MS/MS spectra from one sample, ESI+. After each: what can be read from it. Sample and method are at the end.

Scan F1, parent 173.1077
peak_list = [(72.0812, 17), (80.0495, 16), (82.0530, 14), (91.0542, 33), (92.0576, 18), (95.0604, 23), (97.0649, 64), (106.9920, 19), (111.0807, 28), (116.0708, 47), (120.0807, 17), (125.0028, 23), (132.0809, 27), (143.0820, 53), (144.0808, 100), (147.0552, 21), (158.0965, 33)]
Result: Ion formula C11H13N2+; adduct and structure open. tR 1.6 min.

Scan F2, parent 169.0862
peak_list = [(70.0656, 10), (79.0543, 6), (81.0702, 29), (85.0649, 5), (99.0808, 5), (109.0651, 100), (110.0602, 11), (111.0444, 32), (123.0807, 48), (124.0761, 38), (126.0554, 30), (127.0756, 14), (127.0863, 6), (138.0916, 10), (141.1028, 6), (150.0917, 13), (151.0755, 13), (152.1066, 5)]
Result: Likely formula C9H12O3 ([M+H]+, ion C9H13O3+). (p = 0.77). tR 1.7 min.
Annotated peaks: 79.0543: C6H7+ (loss of C3H6O3) | 81.0702: C6H9+ (loss of C3H4O3) | 85.0649: C5H9O+ (loss of C4H4O2) | 99.0808: C6H11O+ (loss of C3H2O2) | 109.0651: C7H9O+ (loss of C2H4O2) | 111.0444: C6H7O2+ (loss of C3H6O) | 123.0807: C8H11O+ (loss of CH2O2) | 127.0756: C7H11O2+ (loss of C2H2O) | 151.0755: C9H11O2+ (loss of H2O)

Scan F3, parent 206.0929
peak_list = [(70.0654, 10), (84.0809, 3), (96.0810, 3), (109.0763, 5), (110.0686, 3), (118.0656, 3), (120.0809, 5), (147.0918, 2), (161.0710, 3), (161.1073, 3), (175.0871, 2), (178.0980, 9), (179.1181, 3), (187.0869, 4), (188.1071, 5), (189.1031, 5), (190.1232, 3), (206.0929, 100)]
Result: Tentative composition C10H12N3O2+. This ion alone may not settle the call. (p = 0.59). tR 1.6 min.
Annotated peaks: 70.0654: C4H8N+ | 96.0810: C6H10N+ | 109.0763: C6H9N2+ (loss of C4H3NO2) | 118.0656: C8H8N+ (loss of C2H4N2O2) | 120.0809: C8H10N+ (loss of C2H2N2O2) | 147.0918: C9H11N2+ (loss of CHNO2) | 161.0710: C9H9N2O+ (loss of CH3NO) | 178.0980: C9H12N3O+ (loss of CO) | 206.0929: C10H12N3O2+ precursor

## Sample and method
Organism: Homo sapiens
Acquired on: Q Exactive
Preparation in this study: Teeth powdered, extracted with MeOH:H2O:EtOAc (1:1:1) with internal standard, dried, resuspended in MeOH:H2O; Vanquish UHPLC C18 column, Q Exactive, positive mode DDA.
Material: tooth crown (enamel and dentin)
Method: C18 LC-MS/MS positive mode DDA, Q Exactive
Treatment: hydrogen peroxide bleaching
Study: phase 3 300 human teeth samples
MassIVE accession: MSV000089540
